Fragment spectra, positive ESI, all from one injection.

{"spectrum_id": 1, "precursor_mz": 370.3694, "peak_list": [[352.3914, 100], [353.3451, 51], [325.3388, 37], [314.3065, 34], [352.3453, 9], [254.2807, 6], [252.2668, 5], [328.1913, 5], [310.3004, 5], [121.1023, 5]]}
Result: Tentative composition C23H48NO2+. tR 3.9 min.

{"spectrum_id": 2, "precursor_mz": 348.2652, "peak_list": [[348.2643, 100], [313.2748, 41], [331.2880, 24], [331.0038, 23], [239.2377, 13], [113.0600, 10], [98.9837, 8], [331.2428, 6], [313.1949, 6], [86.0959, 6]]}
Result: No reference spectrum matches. Formula: undetermined. Low-mass fragments fit 86.0959 C5H12N+. tR 3.6 min.

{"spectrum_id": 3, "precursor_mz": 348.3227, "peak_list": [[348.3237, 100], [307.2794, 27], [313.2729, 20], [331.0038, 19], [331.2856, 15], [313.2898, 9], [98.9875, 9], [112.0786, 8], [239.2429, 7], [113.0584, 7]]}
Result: Ion formula C21H43NNaO+; adduct and structure open. This ion alone may not settle the call. tR 3.4 min.

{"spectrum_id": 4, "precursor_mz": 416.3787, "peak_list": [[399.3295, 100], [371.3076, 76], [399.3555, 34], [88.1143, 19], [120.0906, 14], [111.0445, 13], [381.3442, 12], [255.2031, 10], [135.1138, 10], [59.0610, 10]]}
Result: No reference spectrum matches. Formula: undetermined. Low-mass fragments fit 111.0445 C6H7O2+, 59.0610 C2H7N2+. tR 4.2 min.

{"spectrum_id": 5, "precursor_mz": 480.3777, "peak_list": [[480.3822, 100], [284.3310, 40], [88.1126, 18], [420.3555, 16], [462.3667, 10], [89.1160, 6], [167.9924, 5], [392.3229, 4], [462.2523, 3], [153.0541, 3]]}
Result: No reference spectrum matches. Ranked ion formulas (unconfirmed): C27H50N3O4+ 0.47. Losses from the precursor: H2O to 462.3667, C2H4O2 to 420.3555. Low-mass fragments fit 88.1126 C5H14N+. tR 4.2 min.

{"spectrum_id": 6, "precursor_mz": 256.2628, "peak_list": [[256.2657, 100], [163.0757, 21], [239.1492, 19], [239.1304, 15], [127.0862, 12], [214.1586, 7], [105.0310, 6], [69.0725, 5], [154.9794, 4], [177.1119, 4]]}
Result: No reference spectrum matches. Formula: undetermined. tR 3.8 min.

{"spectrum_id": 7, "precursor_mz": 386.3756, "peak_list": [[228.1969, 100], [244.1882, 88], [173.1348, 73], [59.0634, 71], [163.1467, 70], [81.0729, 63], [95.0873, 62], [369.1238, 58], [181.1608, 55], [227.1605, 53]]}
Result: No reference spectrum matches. Formula: undetermined. tR 3.3 min.

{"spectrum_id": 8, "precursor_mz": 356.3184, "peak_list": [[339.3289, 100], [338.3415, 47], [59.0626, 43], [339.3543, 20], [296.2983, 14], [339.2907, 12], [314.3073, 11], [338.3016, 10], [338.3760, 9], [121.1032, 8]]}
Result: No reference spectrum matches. Formula: undetermined. Losses from the precursor: NH3 to 339.2907, C2H2O to 314.3073, C2H4O2 to 296.2983. tR 3.8 min.

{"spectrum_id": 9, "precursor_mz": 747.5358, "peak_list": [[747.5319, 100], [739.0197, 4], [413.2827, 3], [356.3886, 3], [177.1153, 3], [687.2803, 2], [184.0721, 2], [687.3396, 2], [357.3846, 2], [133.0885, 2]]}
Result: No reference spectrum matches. Formula: undetermined. tR 3.3 min.

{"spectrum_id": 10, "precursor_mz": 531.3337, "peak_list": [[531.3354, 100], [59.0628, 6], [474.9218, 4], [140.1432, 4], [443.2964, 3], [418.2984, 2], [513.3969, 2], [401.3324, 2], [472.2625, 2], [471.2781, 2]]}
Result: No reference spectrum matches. Formula: undetermined. Losses from the precursor: C3H9N to 472.2625. Low-mass fragments fit 140.1432 C9H18N+. tR 3.6 min.

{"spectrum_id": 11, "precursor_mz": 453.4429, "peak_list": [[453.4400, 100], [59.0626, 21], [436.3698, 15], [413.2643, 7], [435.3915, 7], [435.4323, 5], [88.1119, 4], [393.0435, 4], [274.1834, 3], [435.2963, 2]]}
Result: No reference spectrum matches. Formula: undetermined. Losses from the precursor: H2O to 435.4323. Low-mass fragments fit 88.1119 C5H14N+. tR 3.8 min.

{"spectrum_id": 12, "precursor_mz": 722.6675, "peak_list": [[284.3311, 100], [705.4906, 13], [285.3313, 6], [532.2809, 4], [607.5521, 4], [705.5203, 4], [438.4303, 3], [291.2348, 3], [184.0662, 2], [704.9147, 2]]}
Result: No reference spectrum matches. Ranked ion formulas (unconfirmed): C45H88NO5+ 0.18. tR 4.1 min.

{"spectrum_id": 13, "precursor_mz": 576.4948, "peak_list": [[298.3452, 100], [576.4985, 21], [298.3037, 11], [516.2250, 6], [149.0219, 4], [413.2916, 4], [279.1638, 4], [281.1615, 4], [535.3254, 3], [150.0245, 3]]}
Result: Tentative composition C36H66NO4+. A better scan would help confirm this. tR 3.8 min.
Annotated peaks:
- 298.3452 C20H44N+
- 576.4985 C36H66NO4+ precursor

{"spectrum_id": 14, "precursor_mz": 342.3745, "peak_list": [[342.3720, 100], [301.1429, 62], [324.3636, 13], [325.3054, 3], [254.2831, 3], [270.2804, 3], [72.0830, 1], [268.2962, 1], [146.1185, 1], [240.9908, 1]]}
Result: Tentative composition C22H48NO+. tR 4.2 min.

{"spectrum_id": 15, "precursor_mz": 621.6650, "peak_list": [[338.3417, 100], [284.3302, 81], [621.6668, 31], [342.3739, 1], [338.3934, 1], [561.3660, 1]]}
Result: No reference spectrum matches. Ranked ion formulas (unconfirmed): C41H85N2O+ 0.68. If right, neutral C41H84N2O, [M+H]+. Under C41H85N2O+: fragments: 338.3417 C22H44NO+, 284.3302 C19H42N+. tR 4.1 min.

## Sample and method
Source: Mus musculus
Study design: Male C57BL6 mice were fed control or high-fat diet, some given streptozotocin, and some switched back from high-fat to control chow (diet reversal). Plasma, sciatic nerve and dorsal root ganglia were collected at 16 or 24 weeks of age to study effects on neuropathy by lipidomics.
Material: dorsal root ganglia
Strain: C57BL/6
Time: 24 weeks of age
Treatment: high-fat diet
Data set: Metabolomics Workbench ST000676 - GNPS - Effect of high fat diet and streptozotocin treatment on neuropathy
